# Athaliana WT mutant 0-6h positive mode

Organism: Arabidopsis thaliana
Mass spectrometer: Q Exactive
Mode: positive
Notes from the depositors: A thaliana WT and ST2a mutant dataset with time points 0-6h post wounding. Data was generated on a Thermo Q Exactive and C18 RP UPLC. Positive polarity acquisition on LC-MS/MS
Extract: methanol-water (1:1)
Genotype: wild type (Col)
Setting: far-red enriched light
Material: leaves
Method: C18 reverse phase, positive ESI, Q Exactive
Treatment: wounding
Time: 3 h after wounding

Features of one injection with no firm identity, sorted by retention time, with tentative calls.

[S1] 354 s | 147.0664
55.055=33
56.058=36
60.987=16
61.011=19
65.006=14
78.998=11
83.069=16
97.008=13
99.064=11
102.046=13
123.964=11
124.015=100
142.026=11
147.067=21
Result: The ion is C6H12NOS+. What was isolated is the M+1 isotope of that ion.

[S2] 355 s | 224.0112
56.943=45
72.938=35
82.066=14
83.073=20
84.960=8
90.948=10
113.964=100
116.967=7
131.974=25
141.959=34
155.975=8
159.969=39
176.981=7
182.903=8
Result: Likely inorganic or metal-containing ion. (p = 0.80)

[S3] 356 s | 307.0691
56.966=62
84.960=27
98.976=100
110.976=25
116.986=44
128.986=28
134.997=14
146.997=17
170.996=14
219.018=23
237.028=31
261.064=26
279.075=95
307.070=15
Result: Reads as calcium adduct ion (CaC10H19O8+). (p = 0.93)

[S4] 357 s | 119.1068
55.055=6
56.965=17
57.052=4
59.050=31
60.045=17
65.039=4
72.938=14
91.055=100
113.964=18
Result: Ion formula probably C6H15O2+. Some main peaks are unassigned, so the spectrum may be mixed.

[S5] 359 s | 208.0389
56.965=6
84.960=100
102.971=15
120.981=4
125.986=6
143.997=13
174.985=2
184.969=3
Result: Likely inorganic or metal-containing ion. (p = 0.80)

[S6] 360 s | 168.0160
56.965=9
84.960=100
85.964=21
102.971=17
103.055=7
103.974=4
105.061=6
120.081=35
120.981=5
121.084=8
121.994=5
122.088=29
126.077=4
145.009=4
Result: Likely inorganic or metal-containing ion. A better scan would help confirm this. (p = 0.78)

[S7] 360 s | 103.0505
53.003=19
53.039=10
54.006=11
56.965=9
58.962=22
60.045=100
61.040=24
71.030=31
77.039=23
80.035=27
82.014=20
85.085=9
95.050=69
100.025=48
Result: Precursor loses C2H2O to 61.040, HNCO to 60.045. Fragments with one fitting formula: 60.045 C2H6NO+.

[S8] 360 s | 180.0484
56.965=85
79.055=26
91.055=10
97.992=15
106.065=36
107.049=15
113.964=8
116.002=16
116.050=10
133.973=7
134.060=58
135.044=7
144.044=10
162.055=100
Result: Ion formula probably C9H10NOS+. This ion alone may not settle the call.
